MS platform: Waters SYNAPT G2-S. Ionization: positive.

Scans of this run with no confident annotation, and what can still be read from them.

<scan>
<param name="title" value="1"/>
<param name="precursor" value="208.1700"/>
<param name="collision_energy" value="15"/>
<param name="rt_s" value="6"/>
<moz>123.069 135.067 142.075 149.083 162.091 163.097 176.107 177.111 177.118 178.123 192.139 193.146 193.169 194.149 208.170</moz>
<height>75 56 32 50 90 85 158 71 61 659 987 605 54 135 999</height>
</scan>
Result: Ion formula probably C13H22NO+.
Peak formulas, by exact mass: 178.123 = C11H16NO+ loss of C2H6; 192.139 = C12H18NO+ loss of CH4; 193.146 = C12H19NO+•; 208.170 = C13H22NO+ precursor
Ranked candidates for C13H21NO [M+H]+: CC(C)(C)c1ccc(O)c(C(C)(C)C)n1 (in silico), p=13%; other, p=87%

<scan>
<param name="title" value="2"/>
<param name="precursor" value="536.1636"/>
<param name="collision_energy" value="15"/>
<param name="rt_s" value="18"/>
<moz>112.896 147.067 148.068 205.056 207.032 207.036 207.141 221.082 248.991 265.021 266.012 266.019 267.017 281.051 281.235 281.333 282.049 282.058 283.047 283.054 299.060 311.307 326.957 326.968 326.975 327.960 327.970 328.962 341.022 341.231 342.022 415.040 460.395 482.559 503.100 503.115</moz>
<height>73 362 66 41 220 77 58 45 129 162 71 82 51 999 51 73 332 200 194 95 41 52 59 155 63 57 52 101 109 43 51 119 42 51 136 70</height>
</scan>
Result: Reads as siloxane background ion.

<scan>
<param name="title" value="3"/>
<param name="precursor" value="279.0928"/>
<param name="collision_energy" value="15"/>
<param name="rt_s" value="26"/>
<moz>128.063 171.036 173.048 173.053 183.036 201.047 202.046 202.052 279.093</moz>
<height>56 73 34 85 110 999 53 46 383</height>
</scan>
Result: Tentatively Triphenylphosphine oxide, O=P(c1ccccc1)(c1ccccc1)c1ccccc1 (C18H15OP, [M+H]+). Class: Benzene and substituted derivatives. This scan alone may not settle the call.
Peak formulas, by exact mass: 201.047 = C12H10OP+ loss of C6H6; 279.093 = C18H16OP+ precursor
Ranked candidates for C18H15OP [M+H]+: Triphenylphosphine oxide, O=P(c1ccccc1)(c1ccccc1)c1ccccc1, p=70%; other, p=30%

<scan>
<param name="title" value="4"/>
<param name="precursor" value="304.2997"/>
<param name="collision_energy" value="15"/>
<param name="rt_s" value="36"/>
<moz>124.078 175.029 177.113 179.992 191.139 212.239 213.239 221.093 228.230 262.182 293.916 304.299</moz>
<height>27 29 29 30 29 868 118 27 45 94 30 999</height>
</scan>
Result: Ranked ion formulas (unconfirmed): C21H38N+ 0.13.

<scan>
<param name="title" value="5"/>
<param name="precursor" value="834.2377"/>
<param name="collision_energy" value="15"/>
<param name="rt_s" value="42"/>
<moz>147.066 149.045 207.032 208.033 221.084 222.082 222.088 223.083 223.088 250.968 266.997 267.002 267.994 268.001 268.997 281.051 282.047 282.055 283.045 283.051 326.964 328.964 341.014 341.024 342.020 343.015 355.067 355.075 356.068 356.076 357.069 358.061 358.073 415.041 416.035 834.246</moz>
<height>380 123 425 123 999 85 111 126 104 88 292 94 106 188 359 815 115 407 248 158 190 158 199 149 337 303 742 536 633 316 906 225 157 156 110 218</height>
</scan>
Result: Fragments with one fitting formula: 149.045 C5H9O5+, 147.066 C6H11O4+.

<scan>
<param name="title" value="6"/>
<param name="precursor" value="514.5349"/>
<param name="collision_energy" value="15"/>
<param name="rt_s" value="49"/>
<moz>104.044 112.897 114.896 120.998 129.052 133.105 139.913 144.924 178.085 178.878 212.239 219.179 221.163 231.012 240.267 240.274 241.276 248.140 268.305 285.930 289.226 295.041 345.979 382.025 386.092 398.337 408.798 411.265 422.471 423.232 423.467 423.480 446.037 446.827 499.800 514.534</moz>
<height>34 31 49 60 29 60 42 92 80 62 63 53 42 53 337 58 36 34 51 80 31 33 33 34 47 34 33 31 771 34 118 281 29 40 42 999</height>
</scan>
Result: Ion formula probably C36H68N+. This scan alone may not settle the call.

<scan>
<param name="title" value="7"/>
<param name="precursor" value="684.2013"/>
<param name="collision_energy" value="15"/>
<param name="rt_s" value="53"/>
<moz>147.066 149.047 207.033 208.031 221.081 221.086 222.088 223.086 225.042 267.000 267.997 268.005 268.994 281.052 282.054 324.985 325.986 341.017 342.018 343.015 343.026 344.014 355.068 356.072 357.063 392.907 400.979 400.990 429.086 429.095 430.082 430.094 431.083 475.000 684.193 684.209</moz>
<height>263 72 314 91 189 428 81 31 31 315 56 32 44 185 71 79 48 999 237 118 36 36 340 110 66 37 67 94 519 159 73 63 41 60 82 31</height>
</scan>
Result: Fragments with one fitting formula: 149.047 C6H5N4O+, 147.066 C6H11O4+.

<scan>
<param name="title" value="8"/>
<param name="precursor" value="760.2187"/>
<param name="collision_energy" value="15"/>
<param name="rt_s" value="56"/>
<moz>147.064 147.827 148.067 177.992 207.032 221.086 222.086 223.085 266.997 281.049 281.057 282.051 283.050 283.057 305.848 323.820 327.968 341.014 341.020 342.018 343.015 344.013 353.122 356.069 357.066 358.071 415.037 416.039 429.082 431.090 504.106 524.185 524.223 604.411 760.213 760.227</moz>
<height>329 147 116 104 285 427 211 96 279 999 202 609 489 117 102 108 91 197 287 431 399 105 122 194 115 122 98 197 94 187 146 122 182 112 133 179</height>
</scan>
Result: Reads as siloxane background ion.

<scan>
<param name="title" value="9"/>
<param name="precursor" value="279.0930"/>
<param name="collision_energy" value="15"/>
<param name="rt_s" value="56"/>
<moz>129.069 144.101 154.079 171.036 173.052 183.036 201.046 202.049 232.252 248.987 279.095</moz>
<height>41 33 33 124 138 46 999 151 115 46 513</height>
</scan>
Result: Tentatively Triphenylphosphine oxide, O=P(c1ccccc1)(c1ccccc1)c1ccccc1 (C18H15OP, [M+H]+). Class: Benzene and substituted derivatives. This scan alone may not settle the call.
Peak formulas, by exact mass: 201.046 = C12H10OP+ loss of C6H6; 279.095 = C18H16OP+ precursor
Ranked candidates for C18H15OP [M+H]+: Triphenylphosphine oxide, O=P(c1ccccc1)(c1ccccc1)c1ccccc1, p=70%; other, p=30%

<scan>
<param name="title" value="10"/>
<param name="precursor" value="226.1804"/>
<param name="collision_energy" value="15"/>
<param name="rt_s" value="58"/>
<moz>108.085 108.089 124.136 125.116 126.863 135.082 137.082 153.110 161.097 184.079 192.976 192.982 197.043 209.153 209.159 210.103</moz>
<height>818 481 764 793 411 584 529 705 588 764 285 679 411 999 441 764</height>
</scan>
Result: Ion formula probably C13H24NO2+. This scan alone may not settle the call. Some main peaks are unassigned, so the spectrum may be mixed.

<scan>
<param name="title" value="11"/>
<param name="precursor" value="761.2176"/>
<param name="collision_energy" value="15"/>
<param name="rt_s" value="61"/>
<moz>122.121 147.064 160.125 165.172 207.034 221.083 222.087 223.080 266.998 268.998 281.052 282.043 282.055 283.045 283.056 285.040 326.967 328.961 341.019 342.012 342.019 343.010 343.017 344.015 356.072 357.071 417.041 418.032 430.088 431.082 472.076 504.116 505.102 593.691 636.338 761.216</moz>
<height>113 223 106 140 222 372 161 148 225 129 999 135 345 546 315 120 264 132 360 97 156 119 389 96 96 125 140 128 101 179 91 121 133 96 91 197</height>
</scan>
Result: Reads as siloxane background ion. The spectrum may be mixed.

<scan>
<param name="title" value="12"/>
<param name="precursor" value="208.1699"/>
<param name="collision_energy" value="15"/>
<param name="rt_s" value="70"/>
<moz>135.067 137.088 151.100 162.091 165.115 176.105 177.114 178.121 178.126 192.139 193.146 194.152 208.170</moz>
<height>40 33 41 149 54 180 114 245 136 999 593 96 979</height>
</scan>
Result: Ion formula probably C13H22NO+. This scan alone may not settle the call.

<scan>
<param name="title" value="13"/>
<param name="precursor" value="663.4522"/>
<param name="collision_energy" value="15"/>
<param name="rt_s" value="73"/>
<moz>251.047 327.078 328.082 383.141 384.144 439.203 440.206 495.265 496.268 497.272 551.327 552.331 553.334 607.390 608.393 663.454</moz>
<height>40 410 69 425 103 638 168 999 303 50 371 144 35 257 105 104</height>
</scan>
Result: The ion is C42H64O4P+. This scan alone may not settle the call.

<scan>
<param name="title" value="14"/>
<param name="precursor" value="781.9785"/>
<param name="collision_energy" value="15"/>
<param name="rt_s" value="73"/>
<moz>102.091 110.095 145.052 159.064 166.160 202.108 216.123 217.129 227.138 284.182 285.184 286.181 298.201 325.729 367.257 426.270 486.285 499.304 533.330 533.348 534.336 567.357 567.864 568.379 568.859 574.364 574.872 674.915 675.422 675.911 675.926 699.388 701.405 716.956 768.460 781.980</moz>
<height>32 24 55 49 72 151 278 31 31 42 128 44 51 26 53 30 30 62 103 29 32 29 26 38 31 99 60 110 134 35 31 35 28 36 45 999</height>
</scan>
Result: Fragments with one fitting formula: 166.160 C11H20N+, 145.052 C7H5N4+, 102.091 C5H12NO+. The spectrum may be mixed.

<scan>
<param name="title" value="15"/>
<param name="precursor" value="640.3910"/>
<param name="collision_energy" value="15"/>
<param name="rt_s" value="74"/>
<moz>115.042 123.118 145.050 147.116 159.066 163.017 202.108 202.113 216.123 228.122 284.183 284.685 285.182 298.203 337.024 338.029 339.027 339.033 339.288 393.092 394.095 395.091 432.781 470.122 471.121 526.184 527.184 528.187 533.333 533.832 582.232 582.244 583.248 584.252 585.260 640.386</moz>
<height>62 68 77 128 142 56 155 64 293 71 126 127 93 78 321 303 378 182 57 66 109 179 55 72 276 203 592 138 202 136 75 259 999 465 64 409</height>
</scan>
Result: Fragments with one fitting formula: 159.066 C7H11O4+, 123.118 C9H15+.
